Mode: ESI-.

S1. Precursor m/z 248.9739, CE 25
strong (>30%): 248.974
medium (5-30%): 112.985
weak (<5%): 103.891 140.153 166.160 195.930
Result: Reads as inorganic or metal-containing ion. Retention time: 13.5 min.

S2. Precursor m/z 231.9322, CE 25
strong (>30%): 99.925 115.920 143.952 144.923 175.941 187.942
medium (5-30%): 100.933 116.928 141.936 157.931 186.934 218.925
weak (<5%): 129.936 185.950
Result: Reads as inorganic or metal-containing ion. Retention time: 13.5 min.

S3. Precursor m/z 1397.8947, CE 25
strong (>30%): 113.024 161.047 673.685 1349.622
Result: Ion C70H129N2O25-, likely [M+HCOO]- of C69H128N2O23; structure open. This scan alone may not settle the call. Retention time: 13.4 min.
Structure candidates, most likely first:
Gb4Cer d18:1/24:0, CCCCCCCCCCCCCC=CC(O)C(COC1OC(CO)C(OC2OC(CO)C(OC3OC(CO)C(O)C(OC4OC(CO)C(O)C(O)C4NC(C)=O)C3O)C(O)C2O)C(O)C1O)NC(=O)CCCCCCCCCCCCCCCCCCCCCCC as [M+CH3COO]- (0.07)
CCCCCCCCCCCCCC=CC(O)C(COC1OC(CO)C(OC2OC(CO)C(OC3OC(CO)C(O)C(OC4OC(CO)C(O)C(O)C4NC(C)=O)C3O)C(O)C2O)C(O)C1O)NC(=O)CCCCCCCCCCCCCCCCCCCCCCCC as [M+HCOO]- (0.04)
GA1 d20:1/23:0, CCCCCCCCCCCCCCCC=CC(O)C(COC1OC(CO)C(OC2OC(CO)C(OC3OC(CO)C(O)C(OC4OC(CO)C(O)C(O)C4O)C3NC(C)=O)C(O)C2O)C(O)C1O)NC(=O)CCCCCCCCCCCCCCCCCCCCCC as [M+HCOO]- (0.03)
something else (0.86)
Annotated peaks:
m/z 113.024 C5H5O3-
m/z 161.047 C6H9O5-

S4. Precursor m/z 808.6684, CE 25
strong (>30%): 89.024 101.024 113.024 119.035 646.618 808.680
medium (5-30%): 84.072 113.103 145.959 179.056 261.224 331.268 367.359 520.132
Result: Likely the lipid HexCer 42:2;O2 (C48H91NO8, [M-H]-). Retention time: 13.5 min.
Annotated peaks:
m/z 113.024 C5H5O3-
m/z 119.035 C4H7O4-
m/z 179.056 C6H11O6-
m/z 261.224 C18H29O-
m/z 367.359 C24H47O2-
m/z 646.618 C42H80NO3-

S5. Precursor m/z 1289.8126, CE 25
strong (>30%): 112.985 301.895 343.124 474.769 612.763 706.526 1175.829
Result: Tentative composition C64H116F3N2O20-. This ion alone may not settle the call. Much of the strong signal is not assigned to this ion. Retention time: 13.5 min.

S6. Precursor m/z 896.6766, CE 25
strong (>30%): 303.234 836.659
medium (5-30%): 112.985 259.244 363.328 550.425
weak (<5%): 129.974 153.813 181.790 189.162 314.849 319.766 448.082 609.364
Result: Likely the lipid PC O-42:4 (C50H94NO7P, [M+HCOO]-). Retention time: 13.5 min.
Annotated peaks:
m/z 259.244 C19H31-
m/z 303.234 C20H31O2-
m/z 363.328 C24H43O2-
m/z 550.425 C29H61NO6P-

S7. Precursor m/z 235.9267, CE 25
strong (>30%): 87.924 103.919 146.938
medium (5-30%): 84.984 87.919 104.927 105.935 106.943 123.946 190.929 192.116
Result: Reads as inorganic or metal-containing ion. Retention time: 13.4 min.

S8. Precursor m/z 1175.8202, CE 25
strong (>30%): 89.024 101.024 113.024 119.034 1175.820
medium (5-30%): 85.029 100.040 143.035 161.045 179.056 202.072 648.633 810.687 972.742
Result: Ion C62H115N2O18-, likely [M-H]- of C62H116N2O18; structure open. Retention time: 13.5 min.

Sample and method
Source: Homo sapiens
MS platform: ABI Sciex 6600 TripleTOF
This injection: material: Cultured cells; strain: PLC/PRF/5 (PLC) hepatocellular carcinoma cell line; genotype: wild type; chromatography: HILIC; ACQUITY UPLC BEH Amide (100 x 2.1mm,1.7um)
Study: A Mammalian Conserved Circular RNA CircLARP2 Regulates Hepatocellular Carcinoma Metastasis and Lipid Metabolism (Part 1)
